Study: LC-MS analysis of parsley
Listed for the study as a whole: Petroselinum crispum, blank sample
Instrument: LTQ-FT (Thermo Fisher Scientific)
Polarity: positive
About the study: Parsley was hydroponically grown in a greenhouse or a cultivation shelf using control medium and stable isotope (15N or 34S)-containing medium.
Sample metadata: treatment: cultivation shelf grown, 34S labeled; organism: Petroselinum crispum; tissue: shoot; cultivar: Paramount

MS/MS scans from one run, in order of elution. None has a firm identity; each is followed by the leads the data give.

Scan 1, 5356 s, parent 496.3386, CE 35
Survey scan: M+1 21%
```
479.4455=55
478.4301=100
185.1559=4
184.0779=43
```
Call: Ion formula C24H51NO7P+; adduct and structure open. Much of the strong signal is not assigned to this ion.

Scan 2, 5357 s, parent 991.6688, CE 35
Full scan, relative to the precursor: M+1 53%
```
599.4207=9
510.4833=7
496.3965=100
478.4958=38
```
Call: Tentatively the lipid LPC 16:0 (C24H50NO7P, [2M+H]+). This ion alone may not settle the call.
Annotated peaks: 599.4207 C30H65O7P2+

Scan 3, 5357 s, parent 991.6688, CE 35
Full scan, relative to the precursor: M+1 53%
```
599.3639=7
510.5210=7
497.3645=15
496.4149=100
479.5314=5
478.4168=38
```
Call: Tentatively the lipid LPC 16:0 (C24H50NO7P, [2M+H]+). This ion alone may not settle the call.
Annotated peaks: 479.5314 C32H67N2+

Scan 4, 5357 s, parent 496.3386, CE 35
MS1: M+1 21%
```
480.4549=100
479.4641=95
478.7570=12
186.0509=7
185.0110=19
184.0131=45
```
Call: Ion formula probably C24H51NO7P+. Much of the strong signal is not assigned to this ion.

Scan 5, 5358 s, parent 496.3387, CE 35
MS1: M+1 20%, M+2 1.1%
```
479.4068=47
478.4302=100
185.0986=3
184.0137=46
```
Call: Ion formula probably C24H51NO7P+. Much of the strong signal is not assigned to this ion.

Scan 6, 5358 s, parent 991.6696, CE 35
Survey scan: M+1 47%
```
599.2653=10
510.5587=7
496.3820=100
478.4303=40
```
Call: Tentatively the lipid LPC 16:0 (C24H50NO7P, [2M+H]+). This ion alone may not settle the call.
Annotated peaks: 510.5587 C34H72NO+

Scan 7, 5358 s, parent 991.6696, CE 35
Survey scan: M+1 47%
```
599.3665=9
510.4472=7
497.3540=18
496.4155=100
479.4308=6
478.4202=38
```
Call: Tentatively the lipid LPC 16:0 (C24H50NO7P, [2M+H]+). This ion alone may not settle the call.
Annotated peaks: 496.4155 C33H54NO2+

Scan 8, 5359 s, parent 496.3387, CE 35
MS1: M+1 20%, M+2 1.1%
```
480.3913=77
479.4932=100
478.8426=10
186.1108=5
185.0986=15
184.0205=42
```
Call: Ion formula probably C24H51NO7P+. This scan alone may not settle the call. Much of the strong signal is not assigned to this ion.

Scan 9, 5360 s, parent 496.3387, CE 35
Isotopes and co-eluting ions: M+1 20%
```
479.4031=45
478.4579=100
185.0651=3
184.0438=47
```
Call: Ion formula probably C24H51NO7P+. This scan alone may not settle the call. Much of the strong signal is not assigned to this ion.

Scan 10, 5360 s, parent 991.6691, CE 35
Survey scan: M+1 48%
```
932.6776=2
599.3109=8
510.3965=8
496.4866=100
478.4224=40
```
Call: Tentatively the lipid LPC 16:0 (C24H50NO7P, [2M+H]+). This ion alone may not settle the call.
Annotated peaks: 496.4866 C35H62N+

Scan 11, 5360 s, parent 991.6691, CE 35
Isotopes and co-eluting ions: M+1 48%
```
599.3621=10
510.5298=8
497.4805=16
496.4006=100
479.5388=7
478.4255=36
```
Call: Tentatively the lipid LPC 16:0 (C24H50NO7P, [2M+H]+). This ion alone may not settle the call.
Annotated peaks: 478.4255 C30H56NO3+; 496.4006 C29H54NO5+

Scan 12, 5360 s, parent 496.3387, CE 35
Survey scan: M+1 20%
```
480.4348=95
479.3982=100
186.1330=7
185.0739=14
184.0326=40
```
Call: Ion formula probably C24H51NO7P+. This scan alone may not settle the call. Much of the strong signal is not assigned to this ion.

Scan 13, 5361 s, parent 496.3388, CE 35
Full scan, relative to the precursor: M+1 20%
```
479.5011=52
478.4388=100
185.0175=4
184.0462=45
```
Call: Ion formula probably C24H51NO7P+. This scan alone may not settle the call. Much of the strong signal is not assigned to this ion.

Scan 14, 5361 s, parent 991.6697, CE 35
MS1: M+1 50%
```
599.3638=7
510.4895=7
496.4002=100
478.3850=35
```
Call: Tentatively the lipid LPC 16:0 (C24H50NO7P, [2M+H]+). This ion alone may not settle the call.
Annotated peaks: 496.4002 C29H54NO5+; 510.4895 C32H64NO3+

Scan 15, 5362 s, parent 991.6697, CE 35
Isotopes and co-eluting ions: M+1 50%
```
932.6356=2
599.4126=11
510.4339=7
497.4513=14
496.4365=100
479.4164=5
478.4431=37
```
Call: Tentatively the lipid LPC 16:0 (C24H50NO7P, [2M+H]+). This ion alone may not settle the call.
Annotated peaks: 496.4365 C30H58NO4+; 599.4126 C28H59N2O11+

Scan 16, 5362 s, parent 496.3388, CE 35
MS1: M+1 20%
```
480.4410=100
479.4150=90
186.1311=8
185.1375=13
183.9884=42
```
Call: Ion formula probably C24H51NO7P+. This scan alone may not settle the call. Much of the strong signal is not assigned to this ion.

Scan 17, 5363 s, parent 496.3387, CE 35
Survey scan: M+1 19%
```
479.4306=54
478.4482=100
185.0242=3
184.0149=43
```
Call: Ion formula probably C24H51NO7P+. This scan alone may not settle the call. Much of the strong signal is not assigned to this ion.

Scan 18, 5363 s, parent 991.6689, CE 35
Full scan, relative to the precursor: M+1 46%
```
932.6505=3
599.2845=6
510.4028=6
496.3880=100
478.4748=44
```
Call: Tentatively the lipid LPC 16:0 (C24H50NO7P, [2M+H]+). This ion alone may not settle the call.

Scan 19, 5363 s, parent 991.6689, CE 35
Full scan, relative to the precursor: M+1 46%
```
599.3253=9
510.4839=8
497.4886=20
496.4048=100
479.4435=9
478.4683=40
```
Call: Tentatively the lipid LPC 16:0 (C24H50NO7P, [2M+H]+). This ion alone may not settle the call.

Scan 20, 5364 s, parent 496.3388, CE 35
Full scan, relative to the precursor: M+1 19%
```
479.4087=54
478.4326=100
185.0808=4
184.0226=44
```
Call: Ion formula probably C24H51NO7P+. This scan alone may not settle the call. Much of the strong signal is not assigned to this ion.

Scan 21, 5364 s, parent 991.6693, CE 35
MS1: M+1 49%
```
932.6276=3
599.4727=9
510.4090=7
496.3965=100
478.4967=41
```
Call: Tentatively the lipid LPC 16:0 (C24H50NO7P, [2M+H]+). This ion alone may not settle the call.
Annotated peaks: 478.4967 C32H64NO+

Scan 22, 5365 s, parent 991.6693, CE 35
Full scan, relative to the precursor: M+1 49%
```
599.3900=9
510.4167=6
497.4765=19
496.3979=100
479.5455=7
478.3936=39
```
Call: Tentatively the lipid LPC 16:0 (C24H50NO7P, [2M+H]+). This ion alone may not settle the call.
Annotated peaks: 496.3979 C29H54NO5+; 510.4167 C30H56NO5+; 599.3900 C29H60O10P+

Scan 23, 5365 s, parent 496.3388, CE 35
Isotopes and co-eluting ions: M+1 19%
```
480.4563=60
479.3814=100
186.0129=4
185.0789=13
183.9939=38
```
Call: Ion formula probably C24H51NO7P+. This scan alone may not settle the call. Much of the strong signal is not assigned to this ion.

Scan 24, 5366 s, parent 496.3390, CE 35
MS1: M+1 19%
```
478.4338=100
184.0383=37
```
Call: Ion formula probably C24H51NO7P+. This scan alone may not settle the call. Much of the strong signal is not assigned to this ion.

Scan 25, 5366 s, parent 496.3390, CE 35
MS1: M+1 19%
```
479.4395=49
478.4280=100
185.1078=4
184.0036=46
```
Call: Ion formula probably C24H51NO7P+. Much of the strong signal is not assigned to this ion.
